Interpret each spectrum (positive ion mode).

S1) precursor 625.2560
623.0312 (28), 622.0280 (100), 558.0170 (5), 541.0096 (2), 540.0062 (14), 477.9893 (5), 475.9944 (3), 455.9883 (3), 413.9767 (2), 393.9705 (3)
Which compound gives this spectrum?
Best ion formula, uncertain: C36H37N2O8+. Some main peaks are unassigned, so the spectrum may be mixed. RT = 5.4 min

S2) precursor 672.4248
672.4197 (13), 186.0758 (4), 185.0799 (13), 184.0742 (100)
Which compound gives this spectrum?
Best ion formula, uncertain: C35H63NO9P+. Class: Glycerophospholipids. Confidence 0.51. RT = 7.5 min

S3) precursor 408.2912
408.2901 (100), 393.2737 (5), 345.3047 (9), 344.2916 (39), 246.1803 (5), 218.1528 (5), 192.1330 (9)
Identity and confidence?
Likely formula C22H43NO2S ([M+Na]+, ion C22H43NNaO2S+). Another ion of the same compound would help confirm this. Confidence 0.76. RT = 8.0 min

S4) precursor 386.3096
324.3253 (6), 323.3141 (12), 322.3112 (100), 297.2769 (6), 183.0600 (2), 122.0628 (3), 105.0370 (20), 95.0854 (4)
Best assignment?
Likely formula C22H43NO2S ([M+H]+, ion C22H44NO2S+). Confidence 0.81. RT = 8.0 min.
Candidates for C22H43NO2S [M+H]+, with the chance of each: CCCCCCCCC=CCCCCCCCC(=O)NCCCS(C)=O (in silico) 19% | not listed 81%

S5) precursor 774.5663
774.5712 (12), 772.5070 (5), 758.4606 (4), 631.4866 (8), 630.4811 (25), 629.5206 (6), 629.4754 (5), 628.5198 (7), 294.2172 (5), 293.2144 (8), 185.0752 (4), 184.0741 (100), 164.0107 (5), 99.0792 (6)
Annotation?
Likely formula C42H80NO9P ([M+H]+, ion C42H81NO9P+). Class: Glycerophospholipids. A better scan would help confirm this. Confidence 0.90. RT = 8.8 min

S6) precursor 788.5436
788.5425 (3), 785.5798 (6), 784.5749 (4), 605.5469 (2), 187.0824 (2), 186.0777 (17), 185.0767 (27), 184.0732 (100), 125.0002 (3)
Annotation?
Best ion formula, uncertain: C42H79NO10P+. The call may need more than this one scan. Confidence 0.64. RT = 9.3 min

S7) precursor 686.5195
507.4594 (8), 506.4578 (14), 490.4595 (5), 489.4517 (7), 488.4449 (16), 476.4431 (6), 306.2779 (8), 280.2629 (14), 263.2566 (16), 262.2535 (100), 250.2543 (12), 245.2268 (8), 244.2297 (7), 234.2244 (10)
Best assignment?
A weak lead: HexCer 32:2;O3, C38H71NO9, [M+H]+. Confidence 0.61. RT = 9.4 min

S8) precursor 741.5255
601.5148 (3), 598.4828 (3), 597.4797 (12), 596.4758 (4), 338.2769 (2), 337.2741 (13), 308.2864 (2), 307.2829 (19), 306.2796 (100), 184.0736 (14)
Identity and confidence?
Best ion formula, uncertain: C41H75NO8P+. What was isolated is the M+1 isotope of that ion. Confidence 0.68. RT = 9.7 min

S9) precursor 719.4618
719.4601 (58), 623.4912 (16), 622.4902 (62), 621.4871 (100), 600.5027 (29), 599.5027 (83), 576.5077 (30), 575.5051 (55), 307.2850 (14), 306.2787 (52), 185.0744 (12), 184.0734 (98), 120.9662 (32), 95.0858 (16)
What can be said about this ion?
Low-mass fragments fit 95.0858 C7H11+. RT = 9.7 min

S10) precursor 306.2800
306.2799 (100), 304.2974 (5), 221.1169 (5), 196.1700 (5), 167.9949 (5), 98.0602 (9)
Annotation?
Best ion formula, uncertain: C20H36NO+. RT = 10.0 min

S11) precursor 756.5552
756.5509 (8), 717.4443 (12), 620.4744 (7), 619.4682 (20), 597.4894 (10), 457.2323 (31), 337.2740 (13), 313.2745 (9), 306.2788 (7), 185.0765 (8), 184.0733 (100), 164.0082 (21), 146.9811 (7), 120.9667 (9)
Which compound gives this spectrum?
Likely formula C42H78NO8P ([M+H]+, ion C42H79NO8P+). Class: Glycerophospholipids. Confidence 0.97. RT = 10.1 min

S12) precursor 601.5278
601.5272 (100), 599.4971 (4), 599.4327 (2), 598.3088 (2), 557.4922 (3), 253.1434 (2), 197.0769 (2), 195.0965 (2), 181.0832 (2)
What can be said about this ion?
Best ion formula, uncertain: C36H70N2NaO3+. Another ion of the same compound would help confirm this. RT = 10.5 min

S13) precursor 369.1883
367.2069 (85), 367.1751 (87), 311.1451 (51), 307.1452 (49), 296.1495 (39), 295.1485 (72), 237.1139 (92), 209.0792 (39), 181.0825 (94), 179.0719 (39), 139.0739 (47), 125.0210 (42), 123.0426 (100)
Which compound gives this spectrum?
Best ion formula, uncertain: C17H30NaO7+. The call may need more than this one scan. RT = 13.0 min

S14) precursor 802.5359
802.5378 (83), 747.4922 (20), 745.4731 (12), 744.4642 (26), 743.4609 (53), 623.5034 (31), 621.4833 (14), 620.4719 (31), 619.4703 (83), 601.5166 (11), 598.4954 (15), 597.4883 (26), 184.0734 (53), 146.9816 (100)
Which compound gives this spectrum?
Likely formula C44H78NO8P ([M+Na]+, ion C44H78NNaO8P+). Class: Glycerophospholipids. Confidence 0.89. RT = 13.1 min

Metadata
Source given for the study: food metagenome
Instrument: maXis
Study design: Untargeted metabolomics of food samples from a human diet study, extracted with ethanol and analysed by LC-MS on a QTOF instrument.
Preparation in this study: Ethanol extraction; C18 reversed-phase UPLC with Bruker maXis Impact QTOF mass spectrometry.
Method: C18 RP-UPLC, Bruker maXis Impact QTOF
Material: food
Extract: ethanol
Study: ONR - Human Diet - QTOF
